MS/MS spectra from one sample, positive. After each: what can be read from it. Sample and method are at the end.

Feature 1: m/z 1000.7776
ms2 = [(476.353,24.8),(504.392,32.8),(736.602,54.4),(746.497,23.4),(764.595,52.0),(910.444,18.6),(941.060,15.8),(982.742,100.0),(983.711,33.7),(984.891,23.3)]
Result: Best ion formula, uncertain: C60H107NO8P+. A better scan would help confirm this. Elutes at 1499 s.

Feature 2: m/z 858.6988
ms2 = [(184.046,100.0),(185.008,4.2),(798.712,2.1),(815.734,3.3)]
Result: Best ion formula, uncertain: C49H97NO8P+. A better scan would help confirm this. Elutes at 1494 s.

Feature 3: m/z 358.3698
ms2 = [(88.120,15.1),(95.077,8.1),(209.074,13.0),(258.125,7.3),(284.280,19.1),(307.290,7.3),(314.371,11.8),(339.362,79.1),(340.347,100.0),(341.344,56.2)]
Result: The ion is C22H48NO2+. Elutes at 1485 s.

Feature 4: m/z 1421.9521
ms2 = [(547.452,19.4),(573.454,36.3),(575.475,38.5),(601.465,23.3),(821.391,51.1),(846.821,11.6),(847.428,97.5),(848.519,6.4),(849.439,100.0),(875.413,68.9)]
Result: Best ion formula, uncertain: C77H140NaO17P2+. Another ion of the same compound would help confirm this. Much of the strong signal is not assigned to this ion. Elutes at 1485 s.

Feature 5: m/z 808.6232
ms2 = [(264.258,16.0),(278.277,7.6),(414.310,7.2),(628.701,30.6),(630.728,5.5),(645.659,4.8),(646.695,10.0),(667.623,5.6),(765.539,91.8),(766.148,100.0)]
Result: Best ion formula, uncertain: C47H87NO7P+. A better scan would help confirm this. Much of the strong signal is not assigned to this ion. Elutes at 1501 s.

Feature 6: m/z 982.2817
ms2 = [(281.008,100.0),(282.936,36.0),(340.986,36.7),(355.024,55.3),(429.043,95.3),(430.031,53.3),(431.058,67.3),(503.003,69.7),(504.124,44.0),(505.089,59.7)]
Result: Reads as siloxane background ion. A better scan would help confirm this. Confidence 0.93. Elutes at 1492 s.

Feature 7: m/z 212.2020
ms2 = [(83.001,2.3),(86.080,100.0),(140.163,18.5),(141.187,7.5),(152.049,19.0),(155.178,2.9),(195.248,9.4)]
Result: Best ion formula, uncertain: C13H26NO+. Much of the strong signal is not assigned to this ion. Elutes at 1488 s.

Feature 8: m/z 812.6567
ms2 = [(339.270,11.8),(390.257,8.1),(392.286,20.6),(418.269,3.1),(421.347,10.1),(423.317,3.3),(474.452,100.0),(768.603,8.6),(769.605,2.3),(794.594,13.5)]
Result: Best ion formula, uncertain: C47H91NO7P+. A better scan would help confirm this. Elutes at 1500 s.

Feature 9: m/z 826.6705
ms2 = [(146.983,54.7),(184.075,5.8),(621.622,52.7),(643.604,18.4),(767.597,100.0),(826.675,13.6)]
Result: C46H94NNaO7P+; most likely C46H94NO7P as [M+Na]+. No structure assigned. Class: Glycerophospholipids. Confidence 0.78. Elutes at 1501 s.
Fragment ions: m/z 826.675 C46H94NNaO7P+ precursor | m/z 767.597 C43H85NaO7P+ loss of C3H9N | m/z 621.622 C41H81O3+ | m/z 146.983 C2H5NaO4P+

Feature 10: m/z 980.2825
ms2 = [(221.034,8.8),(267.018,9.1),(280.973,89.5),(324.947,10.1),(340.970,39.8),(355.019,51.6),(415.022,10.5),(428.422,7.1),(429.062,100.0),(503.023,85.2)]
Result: Reads as siloxane background ion. A better scan would help confirm this. Confidence 0.93. Elutes at 1491 s.

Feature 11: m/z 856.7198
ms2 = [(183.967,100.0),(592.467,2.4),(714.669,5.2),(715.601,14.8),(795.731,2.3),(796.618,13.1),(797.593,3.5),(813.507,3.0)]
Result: Best ion formula, uncertain: C50H99NO7P+. A better scan would help confirm this. Much of the strong signal is not assigned to this ion. Elutes at 1496 s.

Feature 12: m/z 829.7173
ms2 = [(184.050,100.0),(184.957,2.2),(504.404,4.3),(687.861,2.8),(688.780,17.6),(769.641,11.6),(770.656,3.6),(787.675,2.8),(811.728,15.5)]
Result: Probably PE-Cer 46:1;O2, C48H97N2O6P, as [M+H]+. A better scan would help confirm this. Confidence 0.74. Elutes at 1496 s.

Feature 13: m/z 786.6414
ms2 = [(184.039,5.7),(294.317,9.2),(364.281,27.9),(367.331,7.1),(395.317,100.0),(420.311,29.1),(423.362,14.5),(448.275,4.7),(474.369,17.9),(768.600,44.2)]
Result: Best ion formula, uncertain: C45H89NO7P+. Elutes at 1495 s.

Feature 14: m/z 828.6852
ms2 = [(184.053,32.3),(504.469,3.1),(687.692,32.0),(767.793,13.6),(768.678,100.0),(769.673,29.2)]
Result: Best ion formula, uncertain: C48H95NO7P+. A better scan would help confirm this. Elutes at 1497 s.

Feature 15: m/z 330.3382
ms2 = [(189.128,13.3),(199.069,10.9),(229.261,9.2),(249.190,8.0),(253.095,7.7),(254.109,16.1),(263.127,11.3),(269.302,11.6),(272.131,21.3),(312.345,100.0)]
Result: Best ion formula, uncertain: C20H44NO2+. Much of the strong signal is not assigned to this ion. Elutes at 1490 s.

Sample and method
Species: Homo sapiens
MS platform: LTQ Orbitrap Velos
Run details: treatment: viral protein NSP10 plasmid; material: cells; time: 48 h; strain: HEK293T
Project: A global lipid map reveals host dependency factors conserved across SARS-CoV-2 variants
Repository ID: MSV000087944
